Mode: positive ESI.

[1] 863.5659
	mz: 95.0854 | rel_int: 55 | label: C7H11+
	mz: 109.1011 | rel_int: 47 | label: C8H13+
	mz: 184.0738 | rel_int: 194
	mz: 283.0214 | rel_int: 53 | label: C8H12O9P+
	mz: 601.5178 | rel_int: 171 | label: C39H69O4+
	mz: 602.5234 | rel_int: 57
	mz: 603.5349 | rel_int: 999 | label: C39H71O4+
	mz: 604.5352 | rel_int: 390
	mz: 605.5459 | rel_int: 86
	mz: 860.5340 | rel_int: 47
Assignment: C45H84O13P+; most likely C45H83O13P as [M+H]+. No structure assigned. Estimated probability 0.79. Retention time: 7.8 min.

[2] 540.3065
	mz: 86.0967 | rel_int: 42 | label: C5H12N+
	mz: 104.1064 | rel_int: 245 | label: C5H14NO+
	mz: 146.9813 | rel_int: 107 | label: C2H5NaO4P+
	mz: 166.0638 | rel_int: 47
	mz: 184.0722 | rel_int: 999
	mz: 481.2339 | rel_int: 300
	mz: 482.2366 | rel_int: 75
	mz: 524.3154 | rel_int: 64
Assignment: Tentative composition C26H48NNaO7P+. Estimated probability 0.63. Retention time: 6.6 min.

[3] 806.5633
	mz: 146.9814 | rel_int: 263 | label: C2H5NaO4P+
	mz: 184.0728 | rel_int: 999
	mz: 601.5164 | rel_int: 67
	mz: 602.5246 | rel_int: 46
	mz: 603.5406 | rel_int: 44
	mz: 623.4999 | rel_int: 131
	mz: 625.5145 | rel_int: 48
	mz: 747.4932 | rel_int: 103 | label: C41H73NaO8P+ (loss of C3H9N)
	mz: 749.5157 | rel_int: 56
	mz: 806.5638 | rel_int: 128 | label: precursor
Assignment: Tentative composition C44H82NNaO8P+. This scan alone may not settle the call. Estimated probability 0.59. Retention time: 8.0 min.

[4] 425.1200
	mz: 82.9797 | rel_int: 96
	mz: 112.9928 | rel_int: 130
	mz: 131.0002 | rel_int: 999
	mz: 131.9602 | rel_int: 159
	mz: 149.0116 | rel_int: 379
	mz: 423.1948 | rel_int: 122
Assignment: Ion formula C21H22NaO8+; adduct and structure open. This scan alone may not settle the call. Some main peaks are unassigned, so the spectrum may be mixed. Retention time: 5.9 min.

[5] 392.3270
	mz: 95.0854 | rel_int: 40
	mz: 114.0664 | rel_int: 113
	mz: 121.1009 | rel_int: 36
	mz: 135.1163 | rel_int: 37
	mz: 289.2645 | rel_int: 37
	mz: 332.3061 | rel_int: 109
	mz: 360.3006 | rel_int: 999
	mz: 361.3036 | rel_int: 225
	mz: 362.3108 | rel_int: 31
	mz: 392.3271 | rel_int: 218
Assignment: Mass differences fit CH4O to 360.3006, C2H4O2 to 332.3061. Formula candidates: C23H42N3O2+ 0.38. Retention time: 7.7 min.

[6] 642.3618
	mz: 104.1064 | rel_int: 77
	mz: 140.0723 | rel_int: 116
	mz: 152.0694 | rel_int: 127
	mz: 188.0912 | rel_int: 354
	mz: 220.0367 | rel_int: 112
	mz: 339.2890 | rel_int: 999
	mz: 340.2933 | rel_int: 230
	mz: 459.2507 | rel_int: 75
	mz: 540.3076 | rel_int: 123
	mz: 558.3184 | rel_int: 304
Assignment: Fragments with one fitting formula: 104.1064 C5H14NO+. Retention time: 7.1 min.

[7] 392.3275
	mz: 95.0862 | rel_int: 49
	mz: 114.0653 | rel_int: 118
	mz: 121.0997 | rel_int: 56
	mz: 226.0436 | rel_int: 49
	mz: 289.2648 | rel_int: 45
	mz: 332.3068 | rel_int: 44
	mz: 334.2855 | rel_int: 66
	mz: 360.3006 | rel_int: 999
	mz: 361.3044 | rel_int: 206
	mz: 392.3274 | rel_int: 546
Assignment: Mass differences fit CH4O to 360.3006. Fragments with one fitting formula: 114.0653 C4H8N3O+. Formula candidates: C23H42N3O2+ 0.14. Retention time: 7.6 min.

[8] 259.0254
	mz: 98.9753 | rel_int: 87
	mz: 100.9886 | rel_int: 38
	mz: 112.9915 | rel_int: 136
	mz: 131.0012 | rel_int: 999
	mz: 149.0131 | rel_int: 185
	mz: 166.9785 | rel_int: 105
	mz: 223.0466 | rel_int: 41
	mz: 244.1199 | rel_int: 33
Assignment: Reads as metal adduct ion. Estimated probability 0.82. Retention time: 5.0 min.

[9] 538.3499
	mz: 86.0973 | rel_int: 60
	mz: 104.1064 | rel_int: 263 | label: C5H14NO+
	mz: 124.9999 | rel_int: 42 | label: C2H6O4P+
	mz: 184.0731 | rel_int: 999 | label: C5H15NO4P+
	mz: 185.0756 | rel_int: 70
	mz: 258.1061 | rel_int: 33
	mz: 337.2778 | rel_int: 30
	mz: 520.3412 | rel_int: 88
	mz: 521.3424 | rel_int: 32
	mz: 538.3510 | rel_int: 262 | label: precursor
Assignment: Probably LPC 18:1;O, C26H52NO8P, as [M+H]+. Estimated probability 0.90. Retention time: 6.0 min.

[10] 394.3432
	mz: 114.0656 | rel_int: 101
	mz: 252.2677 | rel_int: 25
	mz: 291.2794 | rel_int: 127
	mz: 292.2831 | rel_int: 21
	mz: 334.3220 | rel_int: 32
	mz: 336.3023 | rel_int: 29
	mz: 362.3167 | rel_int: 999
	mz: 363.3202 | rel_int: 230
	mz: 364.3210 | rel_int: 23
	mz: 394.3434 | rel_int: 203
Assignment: Mass differences fit CH4O to 362.3167. Formula candidates: C23H44N3O2+ 0.59. The first would be C23H43N3O2 as [M+H]+. If C23H44N3O2+: fragments: 362.3167 C22H40N3O+, 291.2794 C19H35N2+, 114.0656 C4H8N3O+. Retention time: 8.2 min.

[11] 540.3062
	mz: 124.9999 | rel_int: 53
	mz: 146.9814 | rel_int: 208 | label: C2H5NaO4P+
	mz: 184.0728 | rel_int: 999
	mz: 185.0772 | rel_int: 67
	mz: 335.2595 | rel_int: 97
	mz: 336.2587 | rel_int: 21
	mz: 357.2391 | rel_int: 29
	mz: 481.2348 | rel_int: 108
	mz: 482.2332 | rel_int: 29
	mz: 540.3040 | rel_int: 37 | label: precursor
Assignment: Tentative composition C26H48NNaO7P+. Estimated probability 0.63. Retention time: 6.5 min.

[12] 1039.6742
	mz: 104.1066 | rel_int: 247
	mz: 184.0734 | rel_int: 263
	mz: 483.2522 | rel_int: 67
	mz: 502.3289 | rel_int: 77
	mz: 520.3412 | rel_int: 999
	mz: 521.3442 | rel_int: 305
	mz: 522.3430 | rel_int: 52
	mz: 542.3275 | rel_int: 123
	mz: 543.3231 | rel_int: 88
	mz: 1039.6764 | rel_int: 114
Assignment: Tentative composition C52H101N2O14P2+. Some main peaks are unassigned, so the spectrum may be mixed. Retention time: 6.9 min.

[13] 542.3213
	mz: 104.1069 | rel_int: 432 | label: C5H14NO+
	mz: 146.9806 | rel_int: 222 | label: C2H5NaO4P+
	mz: 184.0733 | rel_int: 840
	mz: 185.0751 | rel_int: 59
	mz: 337.2733 | rel_int: 135 | label: C21H37O3+
	mz: 483.2482 | rel_int: 999 | label: C23H41NaO7P+ (loss of C3H9N)
	mz: 484.2483 | rel_int: 280
	mz: 526.3328 | rel_int: 56
	mz: 539.3122 | rel_int: 67
	mz: 542.3212 | rel_int: 146 | label: precursor
Assignment: Probably LPC 18:2, C26H50NO7P, as [M+Na]+. Estimated probability 0.81. Retention time: 7.0 min.

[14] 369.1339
	mz: 117.0332 | rel_int: 143 | label: C8H5O+
	mz: 136.0506 | rel_int: 117
	mz: 145.0277 | rel_int: 433 | label: C9H5O2+
	mz: 146.0330 | rel_int: 109
	mz: 161.0576 | rel_int: 219
	mz: 177.0537 | rel_int: 999 | label: C10H9O3+ feruloyl acylium
	mz: 178.0573 | rel_int: 74
	mz: 225.0869 | rel_int: 71
	mz: 253.0834 | rel_int: 144
	mz: 285.1111 | rel_int: 265 | label: C17H17O4+ (loss of C4H4O2)
Assignment: [M+H]+ of C21H20O6, probably curcumin, COc1cc(C=CC(=O)CC(=O)C=Cc2ccc(O)c(OC)c2)ccc1O. This scan alone may not settle the call. Estimated probability 0.73. Retention time: 6.3 min.
Ranked candidates for C21H20O6 [M+H]+: curcumin, COc1cc(C=CC(=O)CC(=O)C=Cc2ccc(O)c(OC)c2)ccc1O: 73%; not listed: 27%

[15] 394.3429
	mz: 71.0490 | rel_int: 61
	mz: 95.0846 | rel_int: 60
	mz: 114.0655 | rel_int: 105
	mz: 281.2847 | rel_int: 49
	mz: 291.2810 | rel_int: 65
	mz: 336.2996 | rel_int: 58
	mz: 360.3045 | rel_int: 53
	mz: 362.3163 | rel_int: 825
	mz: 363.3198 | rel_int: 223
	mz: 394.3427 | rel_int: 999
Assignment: Mass differences fit CH4O to 362.3163. Fragments with one fitting formula: 114.0655 C4H8N3O+, 71.0490 C4H7O+. Formula candidates: C23H44N3O2+ 0.38. Retention time: 8.1 min.

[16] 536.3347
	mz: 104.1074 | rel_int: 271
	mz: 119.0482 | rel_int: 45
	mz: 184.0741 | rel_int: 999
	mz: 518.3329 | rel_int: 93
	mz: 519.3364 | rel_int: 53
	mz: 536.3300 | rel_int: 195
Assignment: Ion formula C26H51NO8P+; adduct and structure open. Retention time: 5.8 min.

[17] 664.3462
	mz: 188.0915 | rel_int: 185 | label: C8H14NO4+
	mz: 203.1799 | rel_int: 119 | label: C15H23+
	mz: 220.0360 | rel_int: 332 | label: C7H11NO5P+
	mz: 268.0559 | rel_int: 81
	mz: 269.2275 | rel_int: 85
	mz: 326.0597 | rel_int: 59
	mz: 337.2764 | rel_int: 69
	mz: 361.2736 | rel_int: 999 | label: C23H37O3+
	mz: 362.2774 | rel_int: 332
	mz: 622.0301 | rel_int: 104
Assignment: C31H55NO12P+; most likely C31H54NO12P as [M+H]+. No structure assigned. Estimated probability 0.86. Retention time: 6.7 min.
Ranked candidates for C31H54NO12P [M+H]+: CCCCCC=CCC=CCC=CCC=CCCCC(=O)OC(CO)COP(=O)(O)OCCNCC1(O)OCC(O)C(O)C1O (in silico): 15%; CCCCCC=CCC=CCC=CCC=CCCCC(=O)OCC(O)COP(=O)(O)OCCNCC1(O)OCC(O)C(O)C1O (in silico): 6%; not listed: 79%

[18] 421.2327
	mz: 131.0006 | rel_int: 54
	mz: 146.9810 | rel_int: 437 | label: C2H5NaO4P+
	mz: 161.0950 | rel_int: 72 | label: C11H13O+
	mz: 184.0742 | rel_int: 98
	mz: 203.0440 | rel_int: 157 | label: C6H13NaO4P+
	mz: 221.0575 | rel_int: 196
	mz: 321.1432 | rel_int: 526 | label: C12H27NaO6P+
	mz: 322.1484 | rel_int: 63
	mz: 419.1824 | rel_int: 999
	mz: 421.2314 | rel_int: 704 | label: precursor
Assignment: C18H39NaO7P+; most likely C18H39O7P as [M+Na]+. No structure assigned. Class: Organic phosphoric acids and derivatives. Estimated probability 0.90. Retention time: 7.4 min.
Ranked candidates for C18H39O7P [M+Na]+: Tri(butoxyethyl)phosphate, CCCCOCCOP(=O)(OCCOCCCC)OCCOCCCC: 16%; not listed: 84%

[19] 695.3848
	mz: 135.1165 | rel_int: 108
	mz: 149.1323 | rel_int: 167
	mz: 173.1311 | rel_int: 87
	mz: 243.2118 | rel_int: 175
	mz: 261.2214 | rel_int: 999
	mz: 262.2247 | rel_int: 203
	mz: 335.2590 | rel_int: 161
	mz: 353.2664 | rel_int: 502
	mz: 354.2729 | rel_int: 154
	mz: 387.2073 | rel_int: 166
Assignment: Tentative composition C33H59O15+. This ion alone may not settle the call. Retention time: 5.7 min.

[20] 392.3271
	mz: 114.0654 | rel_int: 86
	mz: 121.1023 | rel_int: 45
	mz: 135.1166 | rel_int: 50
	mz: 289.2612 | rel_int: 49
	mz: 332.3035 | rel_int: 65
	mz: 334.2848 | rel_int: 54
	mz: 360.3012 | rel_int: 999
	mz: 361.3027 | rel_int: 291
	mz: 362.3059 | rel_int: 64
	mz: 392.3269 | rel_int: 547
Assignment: Mass differences fit CH4O to 360.3012. Fragments with one fitting formula: 114.0654 C4H8N3O+. Formula candidates: C23H42N3O2+ 0.26. Retention time: 7.6 min.

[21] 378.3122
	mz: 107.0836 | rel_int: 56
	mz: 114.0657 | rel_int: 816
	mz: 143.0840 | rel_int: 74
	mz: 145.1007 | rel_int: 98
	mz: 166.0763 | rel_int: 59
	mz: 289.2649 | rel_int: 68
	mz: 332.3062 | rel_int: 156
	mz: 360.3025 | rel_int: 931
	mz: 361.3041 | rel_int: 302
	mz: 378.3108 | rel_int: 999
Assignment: Mass differences fit CH2O2 to 332.3062. Fragments with one fitting formula: 145.1007 C11H13+, 114.0657 C4H8N3O+. Retention time: 7.3 min.

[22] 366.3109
	mz: 95.0849 | rel_int: 75 | label: C7H11+
	mz: 109.1001 | rel_int: 55 | label: C8H13+
	mz: 114.0659 | rel_int: 118 | label: C4H8N3O+
	mz: 253.2518 | rel_int: 60 | label: C17H33O+
	mz: 263.2487 | rel_int: 37 | label: C17H31N2+
	mz: 308.2684 | rel_int: 139 | label: C18H34N3O+ (loss of C3H6O)
	mz: 334.2855 | rel_int: 241 | label: C20H36N3O+ (loss of CH4O)
	mz: 335.2868 | rel_int: 69
	mz: 348.3014 | rel_int: 108 | label: C21H38N3O+ (loss of H2O)
	mz: 366.3106 | rel_int: 999 | label: precursor
Assignment: Tentative composition C21H40N3O2+. Estimated probability 0.87. Retention time: 7.4 min.

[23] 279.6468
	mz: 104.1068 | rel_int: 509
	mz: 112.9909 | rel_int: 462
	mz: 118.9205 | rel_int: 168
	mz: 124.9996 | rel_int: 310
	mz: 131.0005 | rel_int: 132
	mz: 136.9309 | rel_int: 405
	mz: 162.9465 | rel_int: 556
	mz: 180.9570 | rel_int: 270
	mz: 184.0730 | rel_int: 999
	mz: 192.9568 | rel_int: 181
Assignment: Unassigned. Retention time: 6.9 min.

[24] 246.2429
	mz: 88.0761 | rel_int: 169
	mz: 93.0684 | rel_int: 28
	mz: 102.0915 | rel_int: 72
	mz: 106.0864 | rel_int: 81
	mz: 131.0020 | rel_int: 81
	mz: 184.2069 | rel_int: 26
	mz: 202.2147 | rel_int: 73
	mz: 228.2317 | rel_int: 240 | label: C14H30NO+ (loss of H2O)
	mz: 244.2104 | rel_int: 39
	mz: 246.2430 | rel_int: 999 | label: precursor
Assignment: Ion formula C14H32NO2+; adduct and structure open. This scan alone may not settle the call. Estimated probability 0.98. Retention time: 5.2 min.

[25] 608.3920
	mz: 109.1007 | rel_int: 152 | label: C8H13+
	mz: 155.1066 | rel_int: 185 | label: C9H15O2+
	mz: 198.1484 | rel_int: 251 | label: C11H20NO2+
	mz: 229.1451 | rel_int: 50
	mz: 239.2378 | rel_int: 73
	mz: 313.2713 | rel_int: 43
	mz: 467.3733 | rel_int: 999 | label: C28H51O5+
	mz: 468.3750 | rel_int: 338
	mz: 469.3788 | rel_int: 75
	mz: 590.3793 | rel_int: 43 | label: C30H57NO8P+ (loss of H2O)
Assignment: Probably PE 25:1;O, C30H58NO9P, as [M+H]+. Estimated probability 0.72. Retention time: 8.0 min.

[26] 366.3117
	mz: 95.0857 | rel_int: 32
	mz: 114.0660 | rel_int: 87 | label: C4H8N3O+
	mz: 224.2374 | rel_int: 28
	mz: 263.2479 | rel_int: 207 | label: C17H31N2+
	mz: 264.2522 | rel_int: 40
	mz: 306.2902 | rel_int: 42 | label: C19H36N3+ (loss of C2H4O2)
	mz: 334.2850 | rel_int: 999 | label: C20H36N3O+ (loss of CH4O)
	mz: 335.2886 | rel_int: 204
	mz: 336.2921 | rel_int: 29
	mz: 366.3107 | rel_int: 131 | label: precursor
Assignment: C21H40N3O2+; most likely C21H39N3O2 as [M+H]+. No structure assigned. Estimated probability 0.70. Retention time: 7.5 min.

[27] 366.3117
	mz: 71.0497 | rel_int: 51 | label: C4H7O+
	mz: 95.0858 | rel_int: 49 | label: C7H11+
	mz: 114.0659 | rel_int: 80 | label: C4H8N3O+
	mz: 253.2520 | rel_int: 36
	mz: 263.2474 | rel_int: 185 | label: C17H31N2+
	mz: 306.2902 | rel_int: 46 | label: C19H36N3+ (loss of C2H4O2)
	mz: 308.2702 | rel_int: 64
	mz: 334.2852 | rel_int: 999 | label: C20H36N3O+ (loss of CH4O)
	mz: 335.2885 | rel_int: 185
	mz: 366.3108 | rel_int: 423 | label: precursor
Assignment: C21H40N3O2+; most likely C21H39N3O2 as [M+H]+. No structure assigned. Estimated probability 0.70. Retention time: 7.4 min.

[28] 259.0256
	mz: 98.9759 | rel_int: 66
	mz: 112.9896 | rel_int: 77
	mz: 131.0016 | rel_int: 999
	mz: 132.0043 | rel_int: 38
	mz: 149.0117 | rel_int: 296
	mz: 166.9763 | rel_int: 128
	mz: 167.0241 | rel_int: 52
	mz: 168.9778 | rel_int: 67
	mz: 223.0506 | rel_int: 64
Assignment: Reads as metal adduct ion. Estimated probability 0.82. Retention time: 4.9 min.

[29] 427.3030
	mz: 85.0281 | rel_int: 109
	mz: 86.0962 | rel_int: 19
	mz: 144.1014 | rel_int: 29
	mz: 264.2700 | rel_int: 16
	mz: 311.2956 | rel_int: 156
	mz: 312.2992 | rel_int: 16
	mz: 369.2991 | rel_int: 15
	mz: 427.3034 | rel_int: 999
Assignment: Fragments with one fitting formula: 144.1014 C7H14NO2+, 86.0962 C5H12N+, 85.0281 C4H5O2+. Retention time: 8.2 min.

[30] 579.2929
	mz: 95.0855 | rel_int: 178 | label: C7H11+
	mz: 98.9842 | rel_int: 130 | label: H4O4P+
	mz: 123.1173 | rel_int: 99 | label: C9H15+
	mz: 133.1012 | rel_int: 69 | label: C10H13+
	mz: 155.0095 | rel_int: 999 | label: C3H8O5P+
	mz: 245.2251 | rel_int: 104 | label: C18H29+
	mz: 263.2365 | rel_int: 212 | label: C18H31O+
	mz: 264.2387 | rel_int: 106
	mz: 337.2724 | rel_int: 387 | label: C21H37O3+
	mz: 338.2809 | rel_int: 193
Assignment: Tentative composition C27H48O11P+. Class: Glycerophospholipids. Estimated probability 0.80. Retention time: 6.7 min.

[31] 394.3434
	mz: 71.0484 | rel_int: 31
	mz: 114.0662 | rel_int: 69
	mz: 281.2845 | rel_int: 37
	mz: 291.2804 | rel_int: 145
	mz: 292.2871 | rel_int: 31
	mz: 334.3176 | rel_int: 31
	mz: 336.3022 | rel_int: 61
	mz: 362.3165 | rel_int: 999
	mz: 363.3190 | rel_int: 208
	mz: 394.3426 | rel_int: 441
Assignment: Mass differences fit CH4O to 362.3165. Fragments with one fitting formula: 114.0662 C4H8N3O+. Retention time: 8.1 min.

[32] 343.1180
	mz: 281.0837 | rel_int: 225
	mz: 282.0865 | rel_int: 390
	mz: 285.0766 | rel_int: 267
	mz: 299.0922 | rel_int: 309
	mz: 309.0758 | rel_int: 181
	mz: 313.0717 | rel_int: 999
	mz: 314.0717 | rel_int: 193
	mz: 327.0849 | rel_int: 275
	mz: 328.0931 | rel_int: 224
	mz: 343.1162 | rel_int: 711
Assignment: Ion formula C19H19O6+; adduct and structure open. Retention time: 6.0 min.

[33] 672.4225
	mz: 146.9797 | rel_int: 51
	mz: 184.0728 | rel_int: 999
	mz: 489.3552 | rel_int: 258
	mz: 490.3671 | rel_int: 61
	mz: 491.3450 | rel_int: 44 | label: C24H53NaO6P+
	mz: 575.5063 | rel_int: 162
	mz: 576.5011 | rel_int: 68
	mz: 577.5111 | rel_int: 60
	mz: 613.3459 | rel_int: 157 | label: C30H55NaO9P+ (loss of C3H9N)
	mz: 614.3491 | rel_int: 60
Assignment: Tentative composition C33H64NNaO9P+. Estimated probability 0.63. Retention time: 8.1 min.

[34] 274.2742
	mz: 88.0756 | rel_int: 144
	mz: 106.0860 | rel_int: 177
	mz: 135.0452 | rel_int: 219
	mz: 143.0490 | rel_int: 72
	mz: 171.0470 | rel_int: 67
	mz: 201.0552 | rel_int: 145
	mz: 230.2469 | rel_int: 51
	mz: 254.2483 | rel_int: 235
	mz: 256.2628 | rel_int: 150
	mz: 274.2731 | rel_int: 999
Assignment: Ion formula C16H36NO2+; adduct and structure open. Retention time: 6.1 min.

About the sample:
Source given for the study: food metagenome
MS platform: maXis
Preparation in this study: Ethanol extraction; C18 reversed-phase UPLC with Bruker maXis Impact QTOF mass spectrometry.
Extract: ethanol
Material: food
Method: C18 RP-UPLC, Bruker maXis Impact QTOF
Project: ONR - Human Diet - QTOF
